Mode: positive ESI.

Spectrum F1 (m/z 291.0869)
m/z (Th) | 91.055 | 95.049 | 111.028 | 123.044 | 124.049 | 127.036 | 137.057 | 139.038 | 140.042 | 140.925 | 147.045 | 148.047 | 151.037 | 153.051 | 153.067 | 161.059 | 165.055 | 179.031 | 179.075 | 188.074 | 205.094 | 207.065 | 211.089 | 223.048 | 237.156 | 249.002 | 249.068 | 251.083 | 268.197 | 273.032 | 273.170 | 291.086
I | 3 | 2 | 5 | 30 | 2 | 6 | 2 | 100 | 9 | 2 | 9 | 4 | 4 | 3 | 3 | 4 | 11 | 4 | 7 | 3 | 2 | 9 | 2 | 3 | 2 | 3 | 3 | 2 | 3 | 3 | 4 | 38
ann | - | - | C2H7O5+ | C7H7O2+ | - | - | - | C7H7O3+ | - | - | C9H7O2+ | - | - | - | - | - | C9H9O3+ | - | - | - | - | C11H11O4+ loss of C4H4O2 | - | - | - | - | - | - | - | - | - | C15H15O6+ precursor
Likely epicatechin, Oc1cc(O)c2c(c1)OC(c1ccc(O)c(O)c1)C(O)C2 (C15H14O6, [M+H]+). Likely class: Flavonoids. Estimated probability 0.81. tR 1.9 min.
Chance of each structure for C15H14O6 [M+H]+: epicatechin, Oc1cc(O)c2c(c1)OC(c1ccc(O)c(O)c1)C(O)C2, p=81%; other, p=19%

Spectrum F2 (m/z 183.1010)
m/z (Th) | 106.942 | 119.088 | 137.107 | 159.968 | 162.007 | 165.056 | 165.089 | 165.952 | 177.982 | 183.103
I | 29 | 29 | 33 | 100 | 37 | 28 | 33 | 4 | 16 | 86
Tentative composition C10H15O3+. This scan alone may not settle the call. Some main peaks are unassigned, so the spectrum may be mixed. tR 1.9 min.

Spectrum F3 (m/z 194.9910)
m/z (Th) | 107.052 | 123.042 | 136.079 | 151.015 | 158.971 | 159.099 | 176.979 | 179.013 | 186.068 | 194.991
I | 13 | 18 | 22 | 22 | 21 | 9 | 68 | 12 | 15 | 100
Tentative composition C6H4NaO6+. This scan alone may not settle the call. tR 1.9 min.

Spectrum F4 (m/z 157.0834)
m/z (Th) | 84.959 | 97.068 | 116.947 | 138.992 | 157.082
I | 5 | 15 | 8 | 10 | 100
Tentative composition C6H14NaO3+. This scan alone may not settle the call. tR 1.9 min.

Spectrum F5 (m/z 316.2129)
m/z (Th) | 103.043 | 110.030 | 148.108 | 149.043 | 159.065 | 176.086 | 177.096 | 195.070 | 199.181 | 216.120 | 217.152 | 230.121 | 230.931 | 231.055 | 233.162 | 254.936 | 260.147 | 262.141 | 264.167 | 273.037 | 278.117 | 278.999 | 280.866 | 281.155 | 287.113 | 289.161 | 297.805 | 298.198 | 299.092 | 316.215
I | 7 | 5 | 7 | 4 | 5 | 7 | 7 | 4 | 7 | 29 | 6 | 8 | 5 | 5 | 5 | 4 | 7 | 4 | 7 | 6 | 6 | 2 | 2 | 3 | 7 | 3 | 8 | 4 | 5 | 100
Tentative composition C16H30NO5+. This scan alone may not settle the call. tR 2.0 min.

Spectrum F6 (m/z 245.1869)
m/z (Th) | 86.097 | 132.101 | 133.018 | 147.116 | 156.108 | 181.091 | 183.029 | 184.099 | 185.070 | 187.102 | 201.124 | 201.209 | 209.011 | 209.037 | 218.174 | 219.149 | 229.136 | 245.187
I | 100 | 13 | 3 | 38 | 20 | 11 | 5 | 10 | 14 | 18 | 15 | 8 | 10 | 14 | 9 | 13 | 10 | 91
ann | C5H12N+ | C6H14NO2+ | - | C11H15+ loss of CH10N2O3 | - | - | - | - | - | - | C9H17N2O3+ loss of C3H8 | - | - | - | C11H24NO3+ loss of HCN | - | - | C12H25N2O3+ precursor
C12H25N2O3+; most likely C12H24N2O3 as [M+H]+. No structure assigned. Likely class: Carboxylic acids and derivatives. This scan alone may not settle the call. Estimated probability 0.82. tR 2.0 min.
Chance of each structure for C12H24N2O3 [M+H]+: Leucylleucine, CC(C)CC(N)C(=O)NC(CC(C)C)C(=O)O, p=15%; H-Leu-Ile-OH, CCC(C)C(NC(=O)C(N)CC(C)C)C(=O)O, p=4%; other, p=81%

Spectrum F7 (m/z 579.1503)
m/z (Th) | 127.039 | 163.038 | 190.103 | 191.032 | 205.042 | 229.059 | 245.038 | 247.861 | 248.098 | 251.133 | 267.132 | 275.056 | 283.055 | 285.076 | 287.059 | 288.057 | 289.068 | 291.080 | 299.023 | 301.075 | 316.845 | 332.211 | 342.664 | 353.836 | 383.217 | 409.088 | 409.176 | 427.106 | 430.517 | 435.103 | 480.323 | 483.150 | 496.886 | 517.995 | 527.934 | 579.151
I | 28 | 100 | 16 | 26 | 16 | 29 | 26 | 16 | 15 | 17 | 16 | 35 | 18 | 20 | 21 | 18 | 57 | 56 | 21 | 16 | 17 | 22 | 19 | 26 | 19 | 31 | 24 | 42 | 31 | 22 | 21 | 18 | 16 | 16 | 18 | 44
ann | C6H7O3+ | C9H7O3+ | - | C10H7O4+ | - | - | - | - | - | - | - | C14H11O6+ | - | C16H13O5+ | C8H15O11+ | - | - | - | C8H11O12+ | - | - | - | - | - | - | C22H17O8+ | - | C22H19O9+ | - | - | - | - | - | - | - | C30H27O12+ precursor
Tentative composition C30H27O12+. Estimated probability 0.59. tR 2.0 min.

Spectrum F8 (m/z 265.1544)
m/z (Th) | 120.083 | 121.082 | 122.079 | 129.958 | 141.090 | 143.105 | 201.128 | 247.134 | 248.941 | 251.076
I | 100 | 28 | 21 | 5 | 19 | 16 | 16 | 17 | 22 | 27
Low-mass fragments fit 122.079 C4H12NO3+. Formula candidates: C14H21N2O3+ 0.16. tR 2.0 min.

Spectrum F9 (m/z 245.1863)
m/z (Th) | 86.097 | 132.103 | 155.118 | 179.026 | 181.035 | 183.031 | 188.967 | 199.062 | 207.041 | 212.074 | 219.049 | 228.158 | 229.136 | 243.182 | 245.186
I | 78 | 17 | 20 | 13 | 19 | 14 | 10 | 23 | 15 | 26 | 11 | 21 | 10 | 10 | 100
C12H25N2O3+; most likely C12H24N2O3 as [M+H]+. No structure assigned. tR 2.0 min.

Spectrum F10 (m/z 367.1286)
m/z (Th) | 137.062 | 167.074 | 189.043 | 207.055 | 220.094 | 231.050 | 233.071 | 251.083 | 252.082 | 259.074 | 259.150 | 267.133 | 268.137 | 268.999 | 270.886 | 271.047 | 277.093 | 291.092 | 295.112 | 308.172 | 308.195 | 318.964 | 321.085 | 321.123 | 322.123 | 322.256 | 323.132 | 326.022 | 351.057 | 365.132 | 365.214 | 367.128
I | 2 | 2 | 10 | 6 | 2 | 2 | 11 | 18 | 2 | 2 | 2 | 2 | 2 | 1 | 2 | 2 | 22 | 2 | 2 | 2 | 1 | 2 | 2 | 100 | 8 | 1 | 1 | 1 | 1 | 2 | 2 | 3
Precursor loses CH2O2 to 321.123. Formula candidates: C18H18F3N2O3+ 0.12. tR 2.0 min.

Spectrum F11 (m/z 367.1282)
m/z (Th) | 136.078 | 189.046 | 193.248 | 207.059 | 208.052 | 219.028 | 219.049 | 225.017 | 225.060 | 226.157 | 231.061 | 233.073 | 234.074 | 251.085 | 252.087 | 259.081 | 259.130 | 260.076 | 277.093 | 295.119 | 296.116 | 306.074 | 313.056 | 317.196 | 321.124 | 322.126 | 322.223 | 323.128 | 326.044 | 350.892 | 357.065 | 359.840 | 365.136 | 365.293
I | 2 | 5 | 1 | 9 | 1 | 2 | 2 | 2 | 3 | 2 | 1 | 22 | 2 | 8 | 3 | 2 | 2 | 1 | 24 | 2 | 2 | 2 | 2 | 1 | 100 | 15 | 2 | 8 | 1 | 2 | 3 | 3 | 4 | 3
Precursor loses CH2O2 to 321.124. Formula candidates: C18H18F3N2O3+ 0.13. tR 2.1 min.

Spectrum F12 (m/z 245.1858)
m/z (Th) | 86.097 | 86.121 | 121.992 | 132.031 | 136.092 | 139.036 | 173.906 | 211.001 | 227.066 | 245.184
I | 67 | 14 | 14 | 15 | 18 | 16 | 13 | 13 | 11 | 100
Composition C12H25N2O3+; not identified further. This scan alone may not settle the call. tR 2.1 min.

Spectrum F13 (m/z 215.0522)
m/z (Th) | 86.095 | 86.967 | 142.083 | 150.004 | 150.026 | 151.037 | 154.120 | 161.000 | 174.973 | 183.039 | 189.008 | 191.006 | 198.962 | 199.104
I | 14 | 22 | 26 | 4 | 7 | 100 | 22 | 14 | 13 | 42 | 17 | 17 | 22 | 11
Precursor loses CH2O2 + H2O to 151.037. tR 2.1 min.

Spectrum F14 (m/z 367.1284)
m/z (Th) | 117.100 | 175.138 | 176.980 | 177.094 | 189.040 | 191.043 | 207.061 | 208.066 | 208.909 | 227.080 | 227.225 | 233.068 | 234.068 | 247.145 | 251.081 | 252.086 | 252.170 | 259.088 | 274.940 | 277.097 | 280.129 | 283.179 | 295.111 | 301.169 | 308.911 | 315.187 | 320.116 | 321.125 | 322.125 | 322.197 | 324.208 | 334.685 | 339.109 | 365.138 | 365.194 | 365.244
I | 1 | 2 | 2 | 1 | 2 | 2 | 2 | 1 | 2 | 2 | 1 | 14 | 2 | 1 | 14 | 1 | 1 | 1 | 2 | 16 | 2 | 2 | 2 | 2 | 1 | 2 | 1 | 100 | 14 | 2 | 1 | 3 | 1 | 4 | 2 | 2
Precursor loses CH2O2 to 321.125. Formula candidates: C18H18F3N2O3+ 0.11. tR 2.1 min.

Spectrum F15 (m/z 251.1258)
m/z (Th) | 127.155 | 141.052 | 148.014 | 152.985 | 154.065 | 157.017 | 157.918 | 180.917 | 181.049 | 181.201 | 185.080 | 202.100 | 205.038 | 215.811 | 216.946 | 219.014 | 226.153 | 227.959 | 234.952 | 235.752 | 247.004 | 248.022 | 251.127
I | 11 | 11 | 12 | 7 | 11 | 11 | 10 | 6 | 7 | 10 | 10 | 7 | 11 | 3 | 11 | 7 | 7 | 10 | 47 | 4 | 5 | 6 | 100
Tentative composition C12H20NaO4+. This scan alone may not settle the call. tR 2.2 min.

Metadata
Sample origin: Homo sapiens
Instrument: maXis
Preparation in this study: Skin swabbed with moist swab (50% ethanol), extracted in ethanol-water 1:1, internal standards sulfadimethoxine and sulfachloropyridazine; reverse phase C18, ESI positive, maXis QTOF.
This injection: material: facial skin swab; clinical group: healthy; method: C18 reverse phase, ESI positive, maXis; extract: ethanol-water 1:1
Study: Shiseido skin samples
Repository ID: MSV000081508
